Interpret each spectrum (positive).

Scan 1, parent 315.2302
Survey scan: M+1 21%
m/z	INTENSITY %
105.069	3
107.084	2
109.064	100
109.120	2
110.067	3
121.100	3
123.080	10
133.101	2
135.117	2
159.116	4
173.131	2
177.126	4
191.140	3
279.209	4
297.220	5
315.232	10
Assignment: Likely progesterone, CC(=O)C1CCC2C3CCC4=CC(=O)CCC4(C)C3CCC12C or a close isomer (C21H30O2, [M+H]+). Likely class: Steroids and steroid derivatives. It comes off at 6.7 min. Energy setting: 23.
Ranked candidates for C21H30O2 [M+H]+: progesterone, CC(=O)C1CCC2C3CCC4=CC(=O)CCC4(C)C3CCC12C, p=30%; C=C1CCC(O)CC1=CC=C1CCCC2(C)C(C(C)=O)CCC12, p=8%; CC(=O)C1CCC2C1CCC1(C)C2CCC2=CC(=O)CCC21C, p=7%; CC(C)C12CCC3C(CCC4=CC(=O)CCC43C)C1CCC2=O, p=4%; not listed, p=51%
Fragment ions: m/z 109.064 C7H9O+; m/z 123.080 C8H11O+; m/z 159.116 C12H15+; m/z 279.209 C21H27+; m/z 297.220 C21H29O+; m/z 315.232 C21H31O2+ (precursor)

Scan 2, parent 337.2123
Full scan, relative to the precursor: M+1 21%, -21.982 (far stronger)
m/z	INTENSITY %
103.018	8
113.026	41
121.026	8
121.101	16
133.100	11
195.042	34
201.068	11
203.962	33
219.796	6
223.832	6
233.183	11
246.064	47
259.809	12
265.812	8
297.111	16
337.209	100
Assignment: By mass alone: 133.100 C10H13+, 121.101 C9H13+. It comes off at 6.9 min. Energy setting: 25.

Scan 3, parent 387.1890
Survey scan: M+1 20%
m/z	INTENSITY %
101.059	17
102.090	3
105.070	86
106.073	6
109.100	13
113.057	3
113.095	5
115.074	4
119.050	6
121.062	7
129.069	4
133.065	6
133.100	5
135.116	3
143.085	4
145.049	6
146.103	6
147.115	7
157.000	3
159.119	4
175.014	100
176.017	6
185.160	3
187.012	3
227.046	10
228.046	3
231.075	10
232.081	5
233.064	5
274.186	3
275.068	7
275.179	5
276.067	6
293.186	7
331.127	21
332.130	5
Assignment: Losses from the precursor: C4H8 to 331.127. By mass alone: 145.049 C6H9O4+, 109.100 C8H13+, 101.059 C5H9O2+. It comes off at 6.8 min. Energy setting: 29.

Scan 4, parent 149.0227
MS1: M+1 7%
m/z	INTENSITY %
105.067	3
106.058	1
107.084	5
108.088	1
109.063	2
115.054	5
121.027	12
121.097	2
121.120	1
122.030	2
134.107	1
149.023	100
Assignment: Ion formula probably C8H5O3+. This scan alone may not settle the call. It comes off at 6.8 min. Energy setting: 9.

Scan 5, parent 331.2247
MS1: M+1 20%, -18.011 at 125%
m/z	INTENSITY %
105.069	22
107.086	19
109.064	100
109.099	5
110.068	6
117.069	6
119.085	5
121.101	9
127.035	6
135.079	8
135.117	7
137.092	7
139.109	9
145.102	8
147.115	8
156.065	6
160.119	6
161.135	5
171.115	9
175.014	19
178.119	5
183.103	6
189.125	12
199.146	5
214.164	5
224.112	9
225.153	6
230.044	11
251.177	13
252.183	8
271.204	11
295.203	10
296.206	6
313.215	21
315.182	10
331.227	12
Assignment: Likely hydroxyprogesterone, CC(=O)C1(O)CCC2C3CCC4=CC(=O)CCC4(C)C3CCC21C or a close isomer (C21H30O3, [M+H]+). It comes off at 6.9 min. Energy setting: 24.
Ranked candidates for C21H30O3 [M+H]+: hydroxyprogesterone, CC(=O)C1(O)CCC2C3CCC4=CC(=O)CCC4(C)C3CCC21C, p=46%; 16alpha-hydroxyprogesterone, CC(=O)C1C(O)CC2C3CCC4=CC(=O)CCC4(C)C3CCC21C, p=15%; CC(=O)C1(O)CC(C)C2C3CCC4=CC(=O)CCC4C3CCC21C, p=8%; CC12CCC(=O)C=C1CCC1C2CCC2(C)C1CCC21OC1(C)O, p=4%; not listed, p=27%
Fragment ions: m/z 105.069 C8H9+; m/z 109.064 C7H9O+; m/z 117.069 C9H9+; m/z 119.085 C9H11+; m/z 121.101 C9H13+; m/z 135.079 C9H11O+; m/z 135.117 C10H15+; m/z 147.115 C11H15+; m/z 171.115 C13H15+; m/z 189.125 C13H17O+; m/z 199.146 C15H19+; m/z 251.177 C19H23+; m/z 271.204 C19H27O+; m/z 295.203 C21H27O+; m/z 313.215 C21H29O2+; m/z 331.227 C21H31O3+ (precursor)

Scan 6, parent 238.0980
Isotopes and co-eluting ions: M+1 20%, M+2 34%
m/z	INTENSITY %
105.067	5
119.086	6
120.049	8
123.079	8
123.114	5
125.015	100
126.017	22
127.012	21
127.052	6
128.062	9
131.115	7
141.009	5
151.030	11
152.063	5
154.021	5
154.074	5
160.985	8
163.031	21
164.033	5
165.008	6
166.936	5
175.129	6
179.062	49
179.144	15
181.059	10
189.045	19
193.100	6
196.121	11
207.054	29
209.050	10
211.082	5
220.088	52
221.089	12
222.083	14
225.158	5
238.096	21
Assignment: Likely Ketamine, CNC1(c2ccccc2Cl)CCCCC1=O (C13H16ClNO, [M+H]+). This scan alone may not settle the call. It comes off at 6.8 min. Energy setting: 17.
Ranked candidates for C13H16ClNO [M+H]+: Ketamine, CNC1(c2ccccc2Cl)CCCCC1=O, p=89%; not listed, p=11%
Fragment ions: m/z 119.086 C9H11+; m/z 123.079 C8H11O+; m/z 125.015 C7H6Cl+ chlorobenzyl; m/z 141.009 C7H6ClO+; m/z 151.030 C9H8Cl+; m/z 179.062 C11H12Cl+; m/z 189.045 C12H10Cl+; m/z 220.088 C13H15ClN+; m/z 238.096 C13H17ClNO+ (precursor)

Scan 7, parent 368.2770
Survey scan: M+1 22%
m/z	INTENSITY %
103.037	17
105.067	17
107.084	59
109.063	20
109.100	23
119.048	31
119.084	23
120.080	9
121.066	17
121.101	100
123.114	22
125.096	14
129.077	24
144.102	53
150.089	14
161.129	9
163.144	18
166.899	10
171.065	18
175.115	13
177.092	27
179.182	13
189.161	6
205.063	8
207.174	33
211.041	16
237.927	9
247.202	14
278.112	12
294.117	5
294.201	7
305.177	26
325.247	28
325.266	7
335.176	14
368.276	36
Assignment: By mass alone: 163.144 C7H19N2O2+, 125.096 C8H13O+, 121.101 C9H13+, 120.080 C8H10N+. It comes off at 6.8 min. Energy setting: 27.

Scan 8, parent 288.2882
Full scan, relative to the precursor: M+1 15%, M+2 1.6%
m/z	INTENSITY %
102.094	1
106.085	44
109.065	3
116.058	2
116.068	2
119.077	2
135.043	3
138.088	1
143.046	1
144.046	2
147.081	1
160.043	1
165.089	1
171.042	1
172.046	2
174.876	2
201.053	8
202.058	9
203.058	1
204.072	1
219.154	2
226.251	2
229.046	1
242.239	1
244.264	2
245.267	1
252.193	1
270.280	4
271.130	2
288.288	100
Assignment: The ion is C17H38NO2+. This scan alone may not settle the call. It comes off at 6.8 min. Energy setting: 20.6.

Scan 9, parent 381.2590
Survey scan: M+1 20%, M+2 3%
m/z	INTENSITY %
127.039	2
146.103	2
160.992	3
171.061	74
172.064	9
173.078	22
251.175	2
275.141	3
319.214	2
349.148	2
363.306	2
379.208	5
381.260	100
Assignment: Formula candidates: C20H38NaO5+ (score 0.16, explains 46%). It comes off at 6.8 min. Energy setting: 28.

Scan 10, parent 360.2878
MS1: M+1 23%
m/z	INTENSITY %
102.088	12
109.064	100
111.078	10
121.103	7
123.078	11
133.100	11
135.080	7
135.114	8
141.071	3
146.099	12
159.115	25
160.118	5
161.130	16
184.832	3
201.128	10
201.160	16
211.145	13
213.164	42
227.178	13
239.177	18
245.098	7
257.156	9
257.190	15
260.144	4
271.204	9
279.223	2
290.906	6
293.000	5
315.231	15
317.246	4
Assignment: Ion formula probably C23H38NO2+. This scan alone may not settle the call. It comes off at 6.9 min. Energy setting: 26.

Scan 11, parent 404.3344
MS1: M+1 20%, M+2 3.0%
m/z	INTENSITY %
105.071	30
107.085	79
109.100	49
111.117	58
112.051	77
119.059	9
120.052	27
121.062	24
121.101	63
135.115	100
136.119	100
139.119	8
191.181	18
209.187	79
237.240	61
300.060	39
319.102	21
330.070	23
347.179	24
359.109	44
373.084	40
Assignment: By mass alone: 121.101 C9H13+, 109.100 C8H13+. It comes off at 6.8 min. Energy setting: 30.

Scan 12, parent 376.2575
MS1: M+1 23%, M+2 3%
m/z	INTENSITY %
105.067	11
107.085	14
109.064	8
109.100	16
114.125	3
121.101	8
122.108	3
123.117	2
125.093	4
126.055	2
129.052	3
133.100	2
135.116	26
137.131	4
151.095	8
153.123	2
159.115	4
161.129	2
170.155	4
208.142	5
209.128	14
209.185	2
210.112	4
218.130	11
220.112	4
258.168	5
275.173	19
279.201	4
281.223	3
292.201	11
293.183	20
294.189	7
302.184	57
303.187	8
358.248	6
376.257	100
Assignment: Ion C21H34N3O3+, likely [M+H]+ of C21H33N3O3; structure open. It comes off at 6.8 min. Energy setting: 28.
Ranked candidates for C21H33N3O3 [M+H]+: CC(C)(C)C(=O)Nc1cc(NC(=O)C(C)(C)C)cc(NC(=O)C(C)(C)C)c1, p=47%; N-[3,5-bis(2-methylbutanoylamino)phenyl]-2-methylbutanamide, CCC(C)C(=O)Nc1cc(NC(=O)C(C)CC)cc(NC(=O)C(C)CC)c1, p=3%; CC(C)CC(=O)Nc1cc(NC(=O)C(C)(C)C)cc(NC(=O)C(C)(C)C)c1, p=3%; not listed, p=47%
Fragment ions: m/z 107.085 C8H11+; m/z 109.064 C7H9O+; m/z 109.100 C8H13+; m/z 121.101 C9H13+; m/z 135.116 C10H15+; m/z 137.131 C10H17+; m/z 208.142 C11H18N3O+; m/z 209.128 C11H17N2O2+; m/z 210.112 C11H16NO3+; m/z 275.173 C16H23N2O2+; m/z 292.201 C18H28O3+•; m/z 302.184 C17H24N3O2+; m/z 376.257 C21H34N3O3+ (precursor)

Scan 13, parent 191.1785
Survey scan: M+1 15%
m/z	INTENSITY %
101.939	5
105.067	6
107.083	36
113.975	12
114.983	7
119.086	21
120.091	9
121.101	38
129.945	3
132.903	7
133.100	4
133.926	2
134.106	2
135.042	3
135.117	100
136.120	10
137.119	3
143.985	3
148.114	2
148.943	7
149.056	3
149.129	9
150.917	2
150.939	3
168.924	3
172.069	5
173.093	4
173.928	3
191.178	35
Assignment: Ion formula probably C14H23+. The call may need more than this one scan. It comes off at 6.8 min. Energy setting: 13.
Fragment ions: m/z 119.086 C9H11+; m/z 121.101 C9H13+; m/z 133.100 C10H13+; m/z 135.117 C10H15+; m/z 191.178 C14H23+ (precursor)

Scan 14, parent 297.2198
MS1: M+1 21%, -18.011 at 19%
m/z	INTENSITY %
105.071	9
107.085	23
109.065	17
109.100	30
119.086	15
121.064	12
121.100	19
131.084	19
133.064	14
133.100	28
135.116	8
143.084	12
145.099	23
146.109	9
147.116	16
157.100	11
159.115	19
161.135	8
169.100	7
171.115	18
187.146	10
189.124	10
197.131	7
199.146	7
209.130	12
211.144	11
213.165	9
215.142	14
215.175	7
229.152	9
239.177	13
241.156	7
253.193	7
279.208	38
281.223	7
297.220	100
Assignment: The ion is C21H29O+. It comes off at 6.9 min. Energy setting: 21.
Ranked candidates: C=C1CC2C3CC=C(C)C3(C)CCC2C2(C)CCC(=O)C=C12 as [M+H]+, p=6%; 16-Dehydropregnenolone, CC(=O)C1=CCC2C3CC=C4CC(O)CCC4(C)C3CCC12C as [M+H-H2O]+, p=5%; CC=C1CCC2C3C=CC4=CC(=O)CCC4(C)C3CCC12C as [M+H]+, p=3%; not listed, p=86%
Fragment ions: m/z 107.085 C8H11+; m/z 109.065 C7H9O+; m/z 109.100 C8H13+; m/z 121.064 C8H9O+; m/z 121.100 C9H13+; m/z 133.064 C9H9O+; m/z 133.100 C10H13+; m/z 135.116 C10H15+; m/z 143.084 C11H11+; m/z 145.099 C11H13+; m/z 146.109 C11H14+•; m/z 147.116 C11H15+; m/z 157.100 C12H13+; m/z 159.115 C12H15+; m/z 169.100 C13H13+; m/z 171.115 C13H15+; m/z 187.146 C14H19+; m/z 197.131 C15H17+; m/z 199.146 C15H19+; m/z 209.130 C16H17+; m/z 215.142 C15H19O+; m/z 253.193 C19H25+; m/z 297.220 C21H29O+ (precursor)

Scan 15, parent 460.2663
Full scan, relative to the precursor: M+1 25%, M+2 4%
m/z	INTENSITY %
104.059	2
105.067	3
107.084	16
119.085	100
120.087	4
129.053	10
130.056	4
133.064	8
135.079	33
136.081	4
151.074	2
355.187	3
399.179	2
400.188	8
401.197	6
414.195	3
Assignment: By mass alone: 135.079 C9H11O+, 119.085 C9H11+. It comes off at 6.8 min. Energy setting: 34.

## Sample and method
Organism: Homo sapiens
Instrument: Agilent 6550 QTOF
Material: follicular fluid
Method: RPLC positive mode
This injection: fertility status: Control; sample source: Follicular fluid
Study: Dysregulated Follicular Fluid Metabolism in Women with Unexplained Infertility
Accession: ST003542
